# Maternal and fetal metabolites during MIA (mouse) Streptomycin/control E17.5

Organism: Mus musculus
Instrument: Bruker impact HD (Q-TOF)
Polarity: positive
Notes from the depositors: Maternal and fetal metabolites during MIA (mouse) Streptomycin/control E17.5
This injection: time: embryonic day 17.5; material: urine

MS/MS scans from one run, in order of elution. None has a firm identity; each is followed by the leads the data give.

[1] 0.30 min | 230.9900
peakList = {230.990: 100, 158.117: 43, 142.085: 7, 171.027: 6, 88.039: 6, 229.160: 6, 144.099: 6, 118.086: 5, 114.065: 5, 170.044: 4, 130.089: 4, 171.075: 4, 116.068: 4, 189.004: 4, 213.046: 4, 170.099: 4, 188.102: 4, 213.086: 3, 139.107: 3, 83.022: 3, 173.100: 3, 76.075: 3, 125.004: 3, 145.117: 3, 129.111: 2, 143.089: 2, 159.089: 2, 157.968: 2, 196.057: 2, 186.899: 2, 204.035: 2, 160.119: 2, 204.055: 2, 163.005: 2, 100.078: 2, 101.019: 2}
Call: Ion formula probably C6H8KO7+. Another ion of the same compound would help confirm this.

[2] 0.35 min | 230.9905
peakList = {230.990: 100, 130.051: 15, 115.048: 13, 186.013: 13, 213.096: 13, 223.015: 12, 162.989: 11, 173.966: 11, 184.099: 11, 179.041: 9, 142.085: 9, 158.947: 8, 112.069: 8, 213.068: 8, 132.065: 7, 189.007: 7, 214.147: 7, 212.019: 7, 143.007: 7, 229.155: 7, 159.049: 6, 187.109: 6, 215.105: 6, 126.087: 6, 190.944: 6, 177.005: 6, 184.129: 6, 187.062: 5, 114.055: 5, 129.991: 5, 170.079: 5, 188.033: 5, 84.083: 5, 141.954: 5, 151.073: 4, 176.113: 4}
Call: Ion formula C6H8KO7+; adduct and structure open. Another ion of the same compound would help confirm this.

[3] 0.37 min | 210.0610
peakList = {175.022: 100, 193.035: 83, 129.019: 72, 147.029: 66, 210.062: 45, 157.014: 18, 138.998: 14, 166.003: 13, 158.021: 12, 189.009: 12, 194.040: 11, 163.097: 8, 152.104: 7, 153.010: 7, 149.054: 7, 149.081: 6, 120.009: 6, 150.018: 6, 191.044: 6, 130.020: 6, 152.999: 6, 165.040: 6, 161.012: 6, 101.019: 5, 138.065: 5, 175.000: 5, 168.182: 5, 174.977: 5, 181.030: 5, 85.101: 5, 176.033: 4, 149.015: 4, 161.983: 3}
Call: Ion formula C6H12NO7+; adduct and structure open. A better scan would help confirm this.
Candidates for C6H8O7 [M+NH4]+, with the chance of each: Citric acid, O=C(O)CC(O)(CC(=O)O)C(=O)O, p=0.21; not listed, p=0.79
Fragment ions: 129.019 C5H5O4+ (loss of CH7NO3); 147.029 C5H7O5+ (loss of CH5NO2); 157.014 C6H5O5+ (loss of 2 H2O + NH3); 165.040 C5H9O6+ (loss of CH3NO); 193.035 C6H9O7+ (loss of NH3); 210.062 C6H12NO7+ precursor

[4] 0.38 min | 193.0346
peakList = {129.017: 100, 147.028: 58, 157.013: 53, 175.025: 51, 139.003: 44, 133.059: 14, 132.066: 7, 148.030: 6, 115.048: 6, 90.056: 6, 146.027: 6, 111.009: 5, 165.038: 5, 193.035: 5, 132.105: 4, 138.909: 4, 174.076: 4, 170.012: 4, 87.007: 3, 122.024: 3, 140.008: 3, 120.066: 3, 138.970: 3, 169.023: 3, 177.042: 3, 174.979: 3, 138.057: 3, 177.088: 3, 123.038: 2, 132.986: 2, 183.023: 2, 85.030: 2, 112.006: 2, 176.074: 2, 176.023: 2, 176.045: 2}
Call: Ion formula C6H9O7+; adduct and structure open. Likely class: Carboxylic acids and derivatives. A better scan would help confirm this.
Fragment ions: 111.009 C5H3O3+ (loss of CH6O4); 147.028 C5H7O5+ (loss of CH2O2); 157.013 C6H5O5+ (loss of 2 H2O); 175.025 C6H7O6+ (loss of H2O); 193.035 C6H9O7+ precursor

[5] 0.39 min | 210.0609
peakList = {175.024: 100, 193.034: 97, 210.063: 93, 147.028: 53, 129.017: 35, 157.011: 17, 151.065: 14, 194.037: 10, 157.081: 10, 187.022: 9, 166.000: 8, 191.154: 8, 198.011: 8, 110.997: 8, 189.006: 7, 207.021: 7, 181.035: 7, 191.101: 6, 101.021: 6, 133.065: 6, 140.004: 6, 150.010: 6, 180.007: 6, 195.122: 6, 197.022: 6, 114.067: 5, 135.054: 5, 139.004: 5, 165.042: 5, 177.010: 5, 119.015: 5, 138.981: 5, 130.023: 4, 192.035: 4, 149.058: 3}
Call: Ion formula C6H12NO7+; adduct and structure open. A better scan would help confirm this.
Fragment ions: 147.028 C5H7O5+ (loss of CH5NO2); 175.024 C6H7O6+ (loss of H2O + NH3); 181.035 C5H9O7+ (loss of CH3N); 193.034 C6H9O7+ (loss of NH3); 210.063 C6H12NO7+ precursor

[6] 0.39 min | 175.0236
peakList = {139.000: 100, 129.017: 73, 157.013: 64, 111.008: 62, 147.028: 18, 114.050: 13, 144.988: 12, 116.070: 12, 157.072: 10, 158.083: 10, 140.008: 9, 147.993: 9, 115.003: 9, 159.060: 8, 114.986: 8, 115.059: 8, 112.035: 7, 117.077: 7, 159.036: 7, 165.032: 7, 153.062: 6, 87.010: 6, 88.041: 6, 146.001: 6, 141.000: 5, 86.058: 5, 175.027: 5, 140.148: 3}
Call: Ion formula C6H7O6+; adduct and structure open. A better scan would help confirm this.

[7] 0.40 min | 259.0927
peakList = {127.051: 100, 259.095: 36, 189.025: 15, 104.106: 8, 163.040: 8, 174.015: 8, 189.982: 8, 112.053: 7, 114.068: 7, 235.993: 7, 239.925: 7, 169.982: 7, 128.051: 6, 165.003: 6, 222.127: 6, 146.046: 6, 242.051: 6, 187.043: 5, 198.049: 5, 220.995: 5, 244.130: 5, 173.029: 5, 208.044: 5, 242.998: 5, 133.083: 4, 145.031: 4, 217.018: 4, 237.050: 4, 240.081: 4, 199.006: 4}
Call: C10H15N2O6+; most likely C10H14N2O6 as [M+H]+. No structure assigned. A better scan would help confirm this.
Candidates for C10H14N2O6 [M+H]+, with the chance of each: Imidazoleacetic acid riboside, O=C(O)Cc1cn(C2OC(CO)C(O)C2O)cn1, p=0.32; O=C(O)Cc1cncn1C1OC(CO)C(O)C1O, p=0.05; not listed, p=0.63
Fragment ions: 127.051 C5H7N2O2+ (loss of C5H8O4); 128.051 C9H6N+ (loss of CH9NO6); 146.046 C5H8NO4+ (loss of C5H7NO2); 163.040 C9H7O3+ (loss of CH8N2O3); 259.095 C10H15N2O6+ precursor

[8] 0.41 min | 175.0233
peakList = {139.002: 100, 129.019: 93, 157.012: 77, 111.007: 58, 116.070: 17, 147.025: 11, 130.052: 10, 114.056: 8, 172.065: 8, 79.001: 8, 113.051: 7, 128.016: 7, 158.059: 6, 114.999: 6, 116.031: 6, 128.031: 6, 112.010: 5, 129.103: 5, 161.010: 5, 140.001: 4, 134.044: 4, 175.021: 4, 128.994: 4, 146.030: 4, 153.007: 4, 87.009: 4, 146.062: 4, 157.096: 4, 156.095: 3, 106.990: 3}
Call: Tentatively Citric acid, O=C(O)CC(O)(CC(=O)O)C(=O)O (C6H8O7, [M+H-H2O]+). A better scan would help confirm this.
Candidates for C6H8O7 [M+H-H2O]+, with the chance of each: Citric acid, O=C(O)CC(O)(CC(=O)O)C(=O)O, p=0.60; 2-(dioxiran-3-ylmethyl)-2-hydroxybutanedioic acid, O=C(O)CC(O)(CC1OO1)C(=O)O, p=0.07; 2-[(3R)-3,5,5-trihydroxy-2-oxooxolan-3-yl]acetic acid, O=C(O)CC1(O)CC(O)(O)OC1=O, p=0.04; not listed, p=0.29
Fragment ions: 111.007 C5H3O3+ (loss of CH2O2 + H2O); 129.019 C5H5O4+ (loss of CH2O2); 161.010 C5H5O6+ (loss of CH2)

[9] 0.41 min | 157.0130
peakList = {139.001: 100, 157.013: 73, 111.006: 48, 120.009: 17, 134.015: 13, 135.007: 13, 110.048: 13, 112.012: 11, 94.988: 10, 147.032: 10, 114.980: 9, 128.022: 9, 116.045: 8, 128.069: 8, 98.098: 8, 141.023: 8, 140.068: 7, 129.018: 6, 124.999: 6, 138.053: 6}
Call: Ion formula C6H5O5+; adduct and structure open. May be an in-source fragment.

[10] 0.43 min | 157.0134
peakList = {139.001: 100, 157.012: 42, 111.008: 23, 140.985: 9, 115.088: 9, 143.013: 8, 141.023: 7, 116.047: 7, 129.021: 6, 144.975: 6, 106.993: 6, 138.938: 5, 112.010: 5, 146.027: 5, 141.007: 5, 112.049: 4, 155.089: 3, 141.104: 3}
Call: Ion formula C6H5O5+; adduct and structure open. May be an in-source fragment.

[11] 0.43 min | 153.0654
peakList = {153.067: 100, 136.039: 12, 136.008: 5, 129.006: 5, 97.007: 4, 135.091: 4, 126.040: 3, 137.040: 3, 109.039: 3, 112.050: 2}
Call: Ion formula C7H9N2O2+; adduct and structure open.

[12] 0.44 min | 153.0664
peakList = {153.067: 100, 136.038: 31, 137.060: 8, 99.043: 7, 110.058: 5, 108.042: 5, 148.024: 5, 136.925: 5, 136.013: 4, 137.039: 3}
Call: C7H9N2O2+; most likely C7H8N2O2 as [M+H]+. No structure assigned.

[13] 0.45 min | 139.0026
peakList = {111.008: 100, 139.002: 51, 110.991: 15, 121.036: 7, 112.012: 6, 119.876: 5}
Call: C6H3O4+; most likely C6H2O4 as [M+H]+. No structure assigned.
Fragment ions: 111.008 C5H3O3+ (loss of CO); 139.002 C6H3O4+ precursor

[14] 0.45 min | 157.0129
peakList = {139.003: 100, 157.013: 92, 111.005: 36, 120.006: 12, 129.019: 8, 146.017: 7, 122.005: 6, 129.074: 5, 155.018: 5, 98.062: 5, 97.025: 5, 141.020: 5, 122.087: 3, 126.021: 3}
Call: C6H5O5+; most likely C6H4O5 as [M+H]+. No structure assigned. A better scan would help confirm this.
Fragment ions: 129.019 C5H5O4+ (loss of CO); 157.013 C6H5O5+ precursor

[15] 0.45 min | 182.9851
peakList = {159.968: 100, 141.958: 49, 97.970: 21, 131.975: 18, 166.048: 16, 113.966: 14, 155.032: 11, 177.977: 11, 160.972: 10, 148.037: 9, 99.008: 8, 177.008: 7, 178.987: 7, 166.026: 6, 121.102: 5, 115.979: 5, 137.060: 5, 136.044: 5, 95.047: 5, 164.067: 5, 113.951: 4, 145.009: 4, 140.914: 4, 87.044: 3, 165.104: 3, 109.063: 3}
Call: Reads as inorganic or metal-containing ion.

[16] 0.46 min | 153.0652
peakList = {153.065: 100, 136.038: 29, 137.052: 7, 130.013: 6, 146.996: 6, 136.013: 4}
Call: Ion formula C7H9N2O2+; adduct and structure open. A better scan would help confirm this.
